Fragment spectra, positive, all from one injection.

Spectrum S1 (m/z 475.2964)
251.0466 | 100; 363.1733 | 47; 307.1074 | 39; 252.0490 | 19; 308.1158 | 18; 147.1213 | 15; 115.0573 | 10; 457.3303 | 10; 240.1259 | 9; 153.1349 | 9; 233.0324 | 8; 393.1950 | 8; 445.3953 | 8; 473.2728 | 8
Best ion formula, uncertain: C28H44O4P+. (p = 0.78). Retention 499 s.
Peak formulas, by exact mass: 307.1074 = C16H20O4P+ | 363.1733 = C20H28O4P+
Candidates for C28H43O4P [M+H]+, with the chance of each: CC(C)(C)CC(C)(C)c1ccc(OP(=O)(O)Oc2ccc(C(C)(C)CC(C)(C)C)cc2)cc1: 0.19 | bis(4-tert-butylphenyl) 2-ethylhexyl phosphate, CCCCC(CC)COP(=O)(Oc1ccc(C(C)(C)C)cc1)Oc1ccc(C(C)(C)C)cc1: 0.17 | 2-hexyldecyl diphenyl phosphate, CCCCCCCCC(CCCCCC)COP(=O)(Oc1ccccc1)Oc1ccccc1: 0.03 | not listed: 0.61

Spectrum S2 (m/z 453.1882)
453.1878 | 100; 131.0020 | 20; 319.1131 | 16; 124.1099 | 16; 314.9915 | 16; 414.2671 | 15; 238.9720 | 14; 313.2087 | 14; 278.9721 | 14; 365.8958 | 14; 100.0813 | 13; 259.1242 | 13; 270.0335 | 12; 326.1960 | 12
Best ion formula, uncertain: C24H30NaO7+. Another ion of the same compound would help confirm this. Some main peaks are unassigned, so the spectrum may be mixed. Retention 349 s.

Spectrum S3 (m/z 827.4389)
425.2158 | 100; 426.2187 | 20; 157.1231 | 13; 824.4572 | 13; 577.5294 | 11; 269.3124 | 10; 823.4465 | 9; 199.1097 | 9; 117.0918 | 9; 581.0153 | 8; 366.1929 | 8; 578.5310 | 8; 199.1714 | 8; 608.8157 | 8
Best ion formula, uncertain: C40H68NaO16+. (p = 0.79). Retention 476 s.
Peak formulas, by exact mass: 117.0918 = C6H13O2+ | 157.1231 = C9H17O2+

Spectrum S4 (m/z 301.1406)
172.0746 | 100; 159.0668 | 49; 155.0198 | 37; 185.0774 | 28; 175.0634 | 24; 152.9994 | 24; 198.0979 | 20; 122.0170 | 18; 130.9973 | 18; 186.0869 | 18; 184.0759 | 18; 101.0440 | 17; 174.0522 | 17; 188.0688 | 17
Composition C16H22NaO4+; not identified further. Another ion of the same compound would help confirm this. Retention 440 s.

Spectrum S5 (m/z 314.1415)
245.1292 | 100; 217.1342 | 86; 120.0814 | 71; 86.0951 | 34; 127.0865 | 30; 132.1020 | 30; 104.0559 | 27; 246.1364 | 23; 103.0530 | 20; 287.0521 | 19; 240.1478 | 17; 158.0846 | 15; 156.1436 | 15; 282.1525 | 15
Small ions: 120.0814 C8H10N+, 86.0951 C5H12N+. Possible markers: 120.0814 (phenylalanine immonium), 86.0951 (leucine or isoleucine immonium). Retention 235 s.

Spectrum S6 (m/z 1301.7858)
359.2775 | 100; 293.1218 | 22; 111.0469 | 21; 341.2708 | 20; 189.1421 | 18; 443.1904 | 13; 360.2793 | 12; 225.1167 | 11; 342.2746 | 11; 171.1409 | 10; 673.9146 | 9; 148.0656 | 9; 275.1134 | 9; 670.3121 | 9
C64H117O26+; most likely C64H116O26 as [M+H]+. No structure assigned. This scan alone may not settle the call. (p = 0.75). Retention 417 s.
Peak formulas, by exact mass: 275.1134 = C12H19O7+ | 293.1218 = C12H21O8+ | 359.2775 = C20H39O5+ | 443.1904 = C21H31O10+

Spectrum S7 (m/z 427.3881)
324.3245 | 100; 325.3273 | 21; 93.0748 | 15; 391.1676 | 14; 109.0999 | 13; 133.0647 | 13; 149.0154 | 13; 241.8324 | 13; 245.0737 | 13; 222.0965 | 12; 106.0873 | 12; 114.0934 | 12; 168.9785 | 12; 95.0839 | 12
Tentatively carboxymethyl-dimethyl-[3-(octadecanoylamino)propyl]azanium, CCCCCCCCCCCCCCCCCC(=O)NCCC[N+](C)(C)CC(=O)[O-] or a related isomer (C25H50N2O3, [M+H]+). Retention 449 s.

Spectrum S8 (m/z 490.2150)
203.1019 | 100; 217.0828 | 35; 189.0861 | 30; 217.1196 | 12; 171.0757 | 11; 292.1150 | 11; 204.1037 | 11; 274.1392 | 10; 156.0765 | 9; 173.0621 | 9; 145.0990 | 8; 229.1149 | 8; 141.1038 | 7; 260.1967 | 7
No confident match or formula. Retention 35 s.

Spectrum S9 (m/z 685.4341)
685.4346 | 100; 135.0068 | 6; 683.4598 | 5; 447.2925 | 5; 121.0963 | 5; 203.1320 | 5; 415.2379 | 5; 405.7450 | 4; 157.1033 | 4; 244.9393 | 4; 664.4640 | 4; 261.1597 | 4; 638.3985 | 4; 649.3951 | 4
Composition C42H63NaO4P+; not identified further. Another ion of the same compound would help confirm this. Retention 568 s.

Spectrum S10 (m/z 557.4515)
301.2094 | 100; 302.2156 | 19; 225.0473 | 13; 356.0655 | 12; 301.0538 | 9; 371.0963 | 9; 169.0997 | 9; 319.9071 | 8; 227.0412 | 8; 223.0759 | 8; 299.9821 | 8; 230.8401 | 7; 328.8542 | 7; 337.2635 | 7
Best ion formula, uncertain: C31H61N2O6+. This scan alone may not settle the call. (p = 0.78). Retention 538 s.
Peak formulas, by exact mass: 169.0997 = C13H13+ | 301.2094 = C15H29N2O4+

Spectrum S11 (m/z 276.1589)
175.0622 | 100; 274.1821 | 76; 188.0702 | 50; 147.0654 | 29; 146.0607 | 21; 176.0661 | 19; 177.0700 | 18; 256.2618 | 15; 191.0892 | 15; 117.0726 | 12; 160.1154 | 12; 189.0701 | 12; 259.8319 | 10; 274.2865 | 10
C16H22NO3+; most likely C16H21NO3 as [M+H]+. No structure assigned. Some main peaks are unassigned, so the spectrum may be mixed. Retention 552 s.

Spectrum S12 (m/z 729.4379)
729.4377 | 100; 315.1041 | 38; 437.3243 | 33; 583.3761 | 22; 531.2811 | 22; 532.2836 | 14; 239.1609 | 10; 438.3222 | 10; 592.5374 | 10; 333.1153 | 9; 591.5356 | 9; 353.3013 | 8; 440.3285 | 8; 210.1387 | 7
Neutral losses: C6H10O4 to 583.3761. Retention 497 s.

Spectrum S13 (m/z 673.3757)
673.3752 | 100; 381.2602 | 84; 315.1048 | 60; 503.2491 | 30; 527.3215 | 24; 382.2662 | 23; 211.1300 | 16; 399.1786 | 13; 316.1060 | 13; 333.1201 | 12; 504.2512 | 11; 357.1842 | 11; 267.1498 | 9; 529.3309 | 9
C32H58NaO13+; most likely C32H58O13 as [M+Na]+. No structure assigned. (p = 0.74). Retention 412 s.
Peak formulas, by exact mass: 211.1300 = C10H20NaO3+ | 503.2491 = C24H39O11+ | 673.3752 = C32H58NaO13+ (precursor)
Candidates for C32H58O13 [M+Na]+, with the chance of each: Rha-Rha-C10-C10, CCCCCCCC(CC(=O)O)OC(=O)CC(CCCCCCC)OC1OC(C)C(O)C(O)C1OC1OC(C)C(O)C(O)C1O: 0.38 | CCCCCCCC(CC(=O)O)OC(=O)CC(CCCCCCC)OC1OC(C)C(O)C(OC2OC(C)C(O)C(O)C2O)C1O: 0.11 | CCCCCC(C)C(CC(=O)O)OC(=O)CC(OC1OC(C)C(O)C(O)C1OC1OC(C)C(O)C(O)C1O)C(C)CCCCC: 0.08 | not listed: 0.43

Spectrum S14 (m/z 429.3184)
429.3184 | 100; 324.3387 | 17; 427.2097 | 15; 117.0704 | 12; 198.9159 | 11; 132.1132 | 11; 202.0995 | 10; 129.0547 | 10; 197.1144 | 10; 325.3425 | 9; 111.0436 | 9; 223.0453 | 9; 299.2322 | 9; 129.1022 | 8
Small ions: 132.1132 C5H14N3O+, 117.0704 C9H9+. Retention 461 s.

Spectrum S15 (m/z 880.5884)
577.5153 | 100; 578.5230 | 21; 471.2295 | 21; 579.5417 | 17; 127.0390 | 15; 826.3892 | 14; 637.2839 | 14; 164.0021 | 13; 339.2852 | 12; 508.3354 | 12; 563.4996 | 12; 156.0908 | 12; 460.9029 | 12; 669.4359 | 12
Best ion formula, uncertain: C45H87NO13P+. (p = 0.79). Retention 569 s.
Peak formulas, by exact mass: 127.0390 = C6H7O3+ | 508.3354 = C25H51NO7P+ | 563.4996 = C36H67O4+ | 577.5153 = C37H69O4+ | 578.5230 = C33H73NO4P+

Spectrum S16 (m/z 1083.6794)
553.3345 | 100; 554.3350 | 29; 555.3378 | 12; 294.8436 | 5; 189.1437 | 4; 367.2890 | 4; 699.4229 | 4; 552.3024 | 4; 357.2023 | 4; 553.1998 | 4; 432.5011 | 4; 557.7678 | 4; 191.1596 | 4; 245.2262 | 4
Composition C56H100NaO18+; not identified further. Another ion of the same compound would help confirm this. Some main peaks are unassigned, so the spectrum may be mixed. Retention 470 s.

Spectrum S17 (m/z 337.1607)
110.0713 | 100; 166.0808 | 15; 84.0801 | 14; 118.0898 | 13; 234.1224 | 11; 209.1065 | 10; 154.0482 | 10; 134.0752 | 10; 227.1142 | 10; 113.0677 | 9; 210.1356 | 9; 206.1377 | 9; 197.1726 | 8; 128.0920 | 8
Small ions: 84.0801 C5H10N+. Retention 45 s.

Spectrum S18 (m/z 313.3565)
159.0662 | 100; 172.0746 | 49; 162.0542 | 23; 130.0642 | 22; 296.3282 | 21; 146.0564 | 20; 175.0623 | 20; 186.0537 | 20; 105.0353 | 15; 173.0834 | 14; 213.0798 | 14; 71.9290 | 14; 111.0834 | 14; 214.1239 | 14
Best ion formula, uncertain: C20H45N2+. This scan alone may not settle the call. Some main peaks are unassigned, so the spectrum may be mixed. Retention 431 s.

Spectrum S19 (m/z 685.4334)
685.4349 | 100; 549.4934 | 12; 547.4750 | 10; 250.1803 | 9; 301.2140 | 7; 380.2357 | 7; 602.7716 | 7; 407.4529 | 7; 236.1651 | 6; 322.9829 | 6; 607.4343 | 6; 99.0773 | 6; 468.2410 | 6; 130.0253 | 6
Best ion formula, uncertain: C42H63NaO4P+. Another ion of the same compound would help confirm this. Retention 538 s.

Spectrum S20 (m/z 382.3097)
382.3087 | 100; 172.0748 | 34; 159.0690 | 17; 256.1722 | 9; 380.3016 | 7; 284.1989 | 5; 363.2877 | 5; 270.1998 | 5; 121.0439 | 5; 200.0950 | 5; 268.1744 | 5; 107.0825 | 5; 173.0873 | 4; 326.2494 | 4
Best ion formula, uncertain: C26H40NO+. Retention 528 s.

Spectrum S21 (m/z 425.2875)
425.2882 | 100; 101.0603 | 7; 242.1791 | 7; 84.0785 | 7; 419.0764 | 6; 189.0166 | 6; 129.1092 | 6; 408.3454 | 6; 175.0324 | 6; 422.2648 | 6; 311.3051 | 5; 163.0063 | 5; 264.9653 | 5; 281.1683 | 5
Best ion formula, uncertain: C22H42NaO6+. This scan alone may not settle the call. Retention 515 s.

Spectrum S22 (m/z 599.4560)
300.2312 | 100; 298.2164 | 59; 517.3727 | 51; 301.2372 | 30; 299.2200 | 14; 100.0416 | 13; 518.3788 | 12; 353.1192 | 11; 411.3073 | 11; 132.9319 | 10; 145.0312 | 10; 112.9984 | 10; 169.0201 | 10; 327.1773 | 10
Best ion formula, uncertain: C40H59N2O2+. This scan alone may not settle the call. (p = 0.76). Retention 424 s.
Peak formulas, by exact mass: 298.2164 = C20H28NO+ | 300.2312 = C20H30NO+

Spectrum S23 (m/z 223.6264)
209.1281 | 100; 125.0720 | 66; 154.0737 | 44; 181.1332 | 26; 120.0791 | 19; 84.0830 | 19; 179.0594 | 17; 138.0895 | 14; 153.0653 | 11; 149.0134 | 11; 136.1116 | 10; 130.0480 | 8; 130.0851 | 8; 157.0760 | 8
No confident match or formula. Retention 34 s.

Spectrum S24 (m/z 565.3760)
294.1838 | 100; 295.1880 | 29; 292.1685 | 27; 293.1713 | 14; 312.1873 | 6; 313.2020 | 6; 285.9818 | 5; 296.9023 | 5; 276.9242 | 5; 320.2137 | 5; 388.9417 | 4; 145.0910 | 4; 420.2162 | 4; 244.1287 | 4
Best ion formula, uncertain: C36H50N2NaO2+. Another ion of the same compound would help confirm this. (p = 0.81). Retention 376 s.
Peak formulas, by exact mass: 244.1287 = C13H19NNaO2+

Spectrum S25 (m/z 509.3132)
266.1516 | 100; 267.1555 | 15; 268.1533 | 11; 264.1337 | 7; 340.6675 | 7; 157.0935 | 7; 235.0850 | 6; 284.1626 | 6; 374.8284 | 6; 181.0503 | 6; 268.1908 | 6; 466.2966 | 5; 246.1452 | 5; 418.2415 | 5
Best ion formula, uncertain: C32H42N2NaO2+. This scan alone may not settle the call. (p = 0.90). Retention 327 s.
Peak formulas, by exact mass: 157.0935 = C5H14N2NaO2+ | 246.1452 = C13H21NNaO2+ | 264.1337 = C16H19NNaO+

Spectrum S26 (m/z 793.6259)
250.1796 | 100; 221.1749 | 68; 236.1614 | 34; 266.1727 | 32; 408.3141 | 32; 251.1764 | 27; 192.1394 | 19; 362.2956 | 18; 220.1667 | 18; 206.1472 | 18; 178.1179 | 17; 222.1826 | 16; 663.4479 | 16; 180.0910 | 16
Unassigned. Retention 539 s.

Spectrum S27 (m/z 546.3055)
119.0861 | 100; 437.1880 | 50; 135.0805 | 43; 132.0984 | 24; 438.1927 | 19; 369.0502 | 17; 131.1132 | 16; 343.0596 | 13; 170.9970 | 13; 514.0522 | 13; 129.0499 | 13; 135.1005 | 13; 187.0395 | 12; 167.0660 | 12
Small ions: 135.1005 C6H15O3+, 119.0861 C9H11+. Retention 369 s.

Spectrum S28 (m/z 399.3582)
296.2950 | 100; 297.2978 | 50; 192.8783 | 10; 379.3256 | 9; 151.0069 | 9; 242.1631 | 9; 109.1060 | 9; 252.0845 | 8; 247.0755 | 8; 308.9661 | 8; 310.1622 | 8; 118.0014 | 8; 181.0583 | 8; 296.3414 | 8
C23H47N2O3+; most likely C23H46N2O3 as [M+H]+. No structure assigned. (p = 0.82). Retention 402 s.
Peak formulas, by exact mass: 296.2950 = C19H38NO+
Candidates for C23H46N2O3 [M+H]+, with the chance of each: pendecamaine, CCCCCCCCCCCCCCCC(=O)NCCC[N+](C)(C)CC(=O)[O-]: 0.50 | not listed: 0.50

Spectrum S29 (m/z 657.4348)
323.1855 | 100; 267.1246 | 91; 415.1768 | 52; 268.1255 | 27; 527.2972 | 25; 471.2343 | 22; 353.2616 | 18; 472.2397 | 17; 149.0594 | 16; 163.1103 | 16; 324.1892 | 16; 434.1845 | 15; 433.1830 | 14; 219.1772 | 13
Tentatively CC(C)(C)c1cc(CCC(=O)OCC(CO)(CO)COC(=O)CCc2cc(C(C)(C)C)c(O)c(C(C)(C)C)c2)cc(C(C)(C)C)c1O (C39H60O8, [M+H]+). (p = 0.61). Retention 511 s.
Peak formulas, by exact mass: 149.0594 = C9H9O2+ | 163.1103 = C11H15O+ | 323.1855 = C18H27O5+ | 415.1768 = C23H27O7+ | 433.1830 = C23H29O8+ | 471.2343 = C27H35O7+ | 527.2972 = C31H43O7+
Candidates for C39H60O8 [M+H]+, with the chance of each: CC(C)(C)c1cc(CCC(=O)OCC(CO)(CO)COC(=O)CCc2cc(C(C)(C)C)c(O)c(C(C)(C)C)c2)cc(C(C)(C)C)c1O: 0.61 | CC(C)(C)c1cc(CCC(=O)OCC(C)(COC(=O)CCc2cc(C(C)(C)C)c(O)c(C(C)(C)C)c2)C(O)O)cc(C(C)(C)C)c1O: 0.07 | not listed: 0.32

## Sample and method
Species named by the depositors: Homo sapiens
Acquired on: maXis
Preparation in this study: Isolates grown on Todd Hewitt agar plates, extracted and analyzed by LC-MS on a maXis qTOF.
Medium: Todd Hewitt agar
Material: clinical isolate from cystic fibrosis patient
Project: CF Strains Todd Hewitt Agar
Tags: Cystic fibrosis, bacterial isolates
